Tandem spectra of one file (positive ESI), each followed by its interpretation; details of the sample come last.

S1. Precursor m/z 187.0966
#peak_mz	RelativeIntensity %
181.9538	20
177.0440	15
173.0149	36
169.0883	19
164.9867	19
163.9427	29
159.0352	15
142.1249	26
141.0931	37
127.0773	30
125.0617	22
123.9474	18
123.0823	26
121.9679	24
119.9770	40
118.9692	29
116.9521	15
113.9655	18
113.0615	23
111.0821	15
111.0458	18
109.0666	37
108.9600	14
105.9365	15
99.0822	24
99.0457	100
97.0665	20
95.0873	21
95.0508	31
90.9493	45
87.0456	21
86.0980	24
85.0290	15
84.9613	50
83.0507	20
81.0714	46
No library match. No confident formula. Fragments with one fitting formula: 85.0290 C4H5O2+. Eluted at 33 s.

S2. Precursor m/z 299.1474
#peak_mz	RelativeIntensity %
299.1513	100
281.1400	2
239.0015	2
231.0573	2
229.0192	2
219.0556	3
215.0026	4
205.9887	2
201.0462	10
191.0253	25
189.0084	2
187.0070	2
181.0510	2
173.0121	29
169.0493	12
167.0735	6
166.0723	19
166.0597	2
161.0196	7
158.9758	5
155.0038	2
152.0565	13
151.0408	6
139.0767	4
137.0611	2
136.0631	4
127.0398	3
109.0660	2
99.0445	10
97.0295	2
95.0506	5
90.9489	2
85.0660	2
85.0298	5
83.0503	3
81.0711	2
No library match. No confident formula. Fragments with one fitting formula: 99.0445 C5H7O2+. Eluted at 32 s.

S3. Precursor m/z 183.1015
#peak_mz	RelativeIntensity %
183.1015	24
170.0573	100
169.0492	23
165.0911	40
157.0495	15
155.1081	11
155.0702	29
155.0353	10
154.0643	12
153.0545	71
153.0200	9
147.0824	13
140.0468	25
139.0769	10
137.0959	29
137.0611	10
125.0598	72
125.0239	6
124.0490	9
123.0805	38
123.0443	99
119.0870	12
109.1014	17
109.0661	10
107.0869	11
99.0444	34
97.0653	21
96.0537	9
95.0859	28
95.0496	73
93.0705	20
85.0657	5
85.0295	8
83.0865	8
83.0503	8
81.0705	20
Ion C10H15O3+, likely [M+H]+ of C10H14O3; structure open. Eluted at 28 s.
Fragment ions: 183.1015: C10H15O3+ (precursor); 165.0911: C10H13O2+; 155.0702: C8H11O3+; 153.0545: C8H9O3+; 140.0468: C7H8O3+•; 137.0959: C9H13O+; 125.0598: C7H9O2+; 125.0239: C6H5O3+; 123.0443: C7H7O2+; 109.1014: C8H13+; 99.0444: C5H7O2+; 97.0653: C6H9O+; 95.0859: C7H11+; 95.0496: C6H7O+; 93.0705: C7H9+; 85.0657: C5H9O+; 83.0865: C6H11+; 81.0705: C6H9+

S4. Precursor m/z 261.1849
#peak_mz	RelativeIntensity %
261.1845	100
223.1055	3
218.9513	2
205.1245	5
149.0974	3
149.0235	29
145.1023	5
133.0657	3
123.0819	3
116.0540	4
Tentative composition C17H25O2+. This scan alone may not settle the call. Eluted at 27 s.

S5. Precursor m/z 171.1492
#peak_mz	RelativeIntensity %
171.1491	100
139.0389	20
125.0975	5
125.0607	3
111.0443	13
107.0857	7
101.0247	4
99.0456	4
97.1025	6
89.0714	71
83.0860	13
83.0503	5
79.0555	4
Ion C9H19N2O+, likely [M+H]+ of C9H18N2O; structure open. Eluted at 30 s.
Possible structures for C9H18N2O [M+H]+ (probability): 0.25 3-Cyclohexyl-1,1-dimethylurea, CN(C)C(=O)NC1CCCCC1; 0.05 1-Cyclohexyl-3-ethylurea, CCNC(=O)NC1CCCCC1; 0.70 not listed
Fragment ions: 171.1491: C9H19N2O+ (precursor); 107.0857: C8H11+; 89.0714: C3H9N2O+; 83.0860: C6H11+

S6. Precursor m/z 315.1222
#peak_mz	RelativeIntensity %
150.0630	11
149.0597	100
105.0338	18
[M+H]+ of C18H18O5; probably Diethylene glycol dibenzoate, O=C(OCCOCCOC(=O)c1ccccc1)c1ccccc1 or a near isomer. Eluted at 24 s.
Possible structures for C18H18O5 [M+H]+ (probability): 0.42 Diethylene glycol dibenzoate, O=C(OCCOCCOC(=O)c1ccccc1)c1ccccc1; 0.58 not listed
Fragment ions: 149.0597: C9H9O2+; 105.0338: C7H5O+

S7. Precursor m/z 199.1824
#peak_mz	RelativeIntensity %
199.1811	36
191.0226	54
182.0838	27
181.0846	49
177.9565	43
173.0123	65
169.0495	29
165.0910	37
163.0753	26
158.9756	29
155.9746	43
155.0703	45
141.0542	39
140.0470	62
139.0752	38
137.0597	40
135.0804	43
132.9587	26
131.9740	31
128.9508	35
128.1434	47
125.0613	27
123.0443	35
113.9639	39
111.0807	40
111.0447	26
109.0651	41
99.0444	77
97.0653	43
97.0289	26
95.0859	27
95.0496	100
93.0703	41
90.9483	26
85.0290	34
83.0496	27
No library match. No confident formula. Fragments with one fitting formula: 128.1434 C8H18N+, 111.0807 C7H11O+, 97.0653 C6H9O+, 95.0859 C7H11+, 83.0496 C5H7O+. Eluted at 31 s.

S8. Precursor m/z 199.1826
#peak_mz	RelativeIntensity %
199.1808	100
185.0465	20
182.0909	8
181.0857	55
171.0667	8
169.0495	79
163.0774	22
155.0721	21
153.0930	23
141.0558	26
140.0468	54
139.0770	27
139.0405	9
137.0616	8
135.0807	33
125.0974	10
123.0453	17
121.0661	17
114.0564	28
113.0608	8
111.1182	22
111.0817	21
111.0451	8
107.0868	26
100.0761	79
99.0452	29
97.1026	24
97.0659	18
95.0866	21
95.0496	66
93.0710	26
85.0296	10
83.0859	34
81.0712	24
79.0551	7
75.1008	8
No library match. No confident formula. Fragments with one fitting formula: 100.0761 C5H10NO+, 83.0859 C6H11+. Eluted at 25 s.

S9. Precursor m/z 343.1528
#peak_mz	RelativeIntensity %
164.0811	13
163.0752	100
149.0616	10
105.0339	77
[M+H]+ of C20H22O5; best candidate, uncertain: Di(propylene glycol) dibenzoate, CC(COCC(C)OC(=O)c1ccccc1)OC(=O)c1ccccc1. Likely class: Benzene and substituted derivatives. Eluted at 28 s.
Possible structures for C20H22O5 [M+H]+ (probability): 0.61 Di(propylene glycol) dibenzoate, CC(COCC(C)OC(=O)c1ccccc1)OC(=O)c1ccccc1; 0.11 2-(2-benzoyloxypropoxy)propyl benzoate, CC(COC(=O)c1ccccc1)OCC(C)OC(=O)c1ccccc1; 0.10 3-(3-benzoyloxypropoxy)propyl benzoate, O=C(OCCCOCCCOC(=O)c1ccccc1)c1ccccc1; 0.09 2-(1-benzoyloxypropan-2-yloxy)propyl benzoate, CC(COC(=O)c1ccccc1)OC(C)COC(=O)c1ccccc1; 0.09 not listed
Fragment ions: 163.0752: C10H11O2+; 105.0339: C7H5O+

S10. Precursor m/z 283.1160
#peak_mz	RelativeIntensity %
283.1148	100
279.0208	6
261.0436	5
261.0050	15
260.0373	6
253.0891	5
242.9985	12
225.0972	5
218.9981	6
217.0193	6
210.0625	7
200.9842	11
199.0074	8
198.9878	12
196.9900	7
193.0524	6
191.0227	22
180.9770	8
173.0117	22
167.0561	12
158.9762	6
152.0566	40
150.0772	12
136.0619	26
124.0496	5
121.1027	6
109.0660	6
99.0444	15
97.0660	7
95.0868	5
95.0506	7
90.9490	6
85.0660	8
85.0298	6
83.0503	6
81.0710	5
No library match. No confident formula. Fragments with one fitting formula: 136.0619 C5H6N5+, 99.0444 C5H7O2+. Possible markers: 136.0619 (protonated adenine). Eluted at 33 s.

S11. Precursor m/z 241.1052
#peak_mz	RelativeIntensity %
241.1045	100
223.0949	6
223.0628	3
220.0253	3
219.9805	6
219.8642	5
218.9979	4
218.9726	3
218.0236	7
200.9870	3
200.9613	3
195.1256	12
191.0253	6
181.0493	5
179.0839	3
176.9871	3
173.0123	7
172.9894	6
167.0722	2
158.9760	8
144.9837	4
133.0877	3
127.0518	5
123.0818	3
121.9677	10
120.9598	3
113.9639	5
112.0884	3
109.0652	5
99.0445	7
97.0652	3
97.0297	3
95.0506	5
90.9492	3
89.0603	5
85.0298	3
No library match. No confident formula. Neutral losses: H2O to 223.0949. Fragments with one fitting formula: 99.0445 C5H7O2+, 97.0652 C6H9O+, 89.0603 C4H9O2+. Possible markers: 89.0603 (polyethylene glycol unit). Eluted at 32 s.

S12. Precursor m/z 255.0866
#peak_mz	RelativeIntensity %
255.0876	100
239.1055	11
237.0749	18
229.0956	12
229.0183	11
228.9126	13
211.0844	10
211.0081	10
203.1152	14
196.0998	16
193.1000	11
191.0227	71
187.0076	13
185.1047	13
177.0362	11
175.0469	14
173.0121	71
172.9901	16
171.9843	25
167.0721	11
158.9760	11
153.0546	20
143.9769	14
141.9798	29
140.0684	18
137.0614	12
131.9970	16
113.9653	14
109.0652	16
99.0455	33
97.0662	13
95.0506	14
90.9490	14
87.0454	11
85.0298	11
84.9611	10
Tentative composition C12H15O6+. This scan alone may not settle the call. Some main peaks are unassigned, so the spectrum may be mixed. Eluted at 32 s.

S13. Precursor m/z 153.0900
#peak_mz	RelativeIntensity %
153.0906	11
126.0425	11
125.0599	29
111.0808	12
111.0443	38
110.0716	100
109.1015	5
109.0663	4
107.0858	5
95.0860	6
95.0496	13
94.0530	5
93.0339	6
Ion C9H13O2+, likely [M+H]+ of C9H12O2; structure open. Eluted at 23 s.

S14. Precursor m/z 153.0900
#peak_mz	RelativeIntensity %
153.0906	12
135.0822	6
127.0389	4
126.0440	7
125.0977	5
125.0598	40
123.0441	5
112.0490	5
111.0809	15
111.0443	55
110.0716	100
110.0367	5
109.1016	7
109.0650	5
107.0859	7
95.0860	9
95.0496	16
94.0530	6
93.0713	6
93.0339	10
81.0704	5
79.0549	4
Tentative composition C9H13O2+. This scan alone may not settle the call. Eluted at 29 s.
Possible structures for C9H12O2 [M+H]+ (probability): 0.11 3,5-Dimethoxytoluene, COc1cc(C)cc(OC)c1; 0.04 Trimethylhydroquinone, Cc1cc(O)c(C)c(C)c1O; 0.04 4-methyl-2-propylcyclopent-4-ene-1,3-dione, CCCC1C(=O)C=C(C)C1=O; 0.03 1-(5-methoxycyclohexa-1,4-dien-1-yl)ethanone, COC1=CCC=C(C(C)=O)C1; 0.78 not listed
Fragment ions: 125.0598: C7H9O2+; 123.0441: C7H7O2+; 111.0809: C7H11O+; 111.0443: C6H7O2+; 109.1016: C8H13+; 109.0650: C7H9O+; 107.0859: C8H11+; 95.0860: C7H11+; 95.0496: C6H7O+; 93.0339: C6H5O+; 81.0704: C6H9+; 79.0549: C6H7+

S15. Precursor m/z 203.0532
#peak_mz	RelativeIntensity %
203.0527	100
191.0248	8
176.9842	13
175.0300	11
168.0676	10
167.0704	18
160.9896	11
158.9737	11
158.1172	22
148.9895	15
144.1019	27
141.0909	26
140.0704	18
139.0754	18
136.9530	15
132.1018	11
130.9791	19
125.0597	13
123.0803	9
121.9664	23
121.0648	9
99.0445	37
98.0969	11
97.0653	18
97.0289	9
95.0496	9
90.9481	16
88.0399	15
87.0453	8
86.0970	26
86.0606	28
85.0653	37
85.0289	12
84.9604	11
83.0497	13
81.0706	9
Tentative composition C7H8N4NaO2+. This ion alone may not settle the call. Some main peaks are unassigned, so the spectrum may be mixed. Eluted at 32 s.

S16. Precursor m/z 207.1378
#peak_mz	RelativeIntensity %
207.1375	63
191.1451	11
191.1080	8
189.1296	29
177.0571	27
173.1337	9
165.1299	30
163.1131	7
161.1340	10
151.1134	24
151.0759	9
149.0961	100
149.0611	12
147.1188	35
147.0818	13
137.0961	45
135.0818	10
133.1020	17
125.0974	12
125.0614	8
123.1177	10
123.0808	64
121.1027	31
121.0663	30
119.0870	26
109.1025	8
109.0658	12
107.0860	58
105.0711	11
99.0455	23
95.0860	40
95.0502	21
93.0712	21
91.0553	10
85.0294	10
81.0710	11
The ion is C13H19O2+. This scan alone may not settle the call. Eluted at 30 s.

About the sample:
Listed for the study as a whole: Homo sapiens, environmental samples
Mass spectrometer: Orbitrap (Q-Exactive)
Study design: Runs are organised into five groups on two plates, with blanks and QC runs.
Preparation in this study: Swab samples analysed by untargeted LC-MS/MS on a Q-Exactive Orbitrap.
This injection: material: swab
Accession: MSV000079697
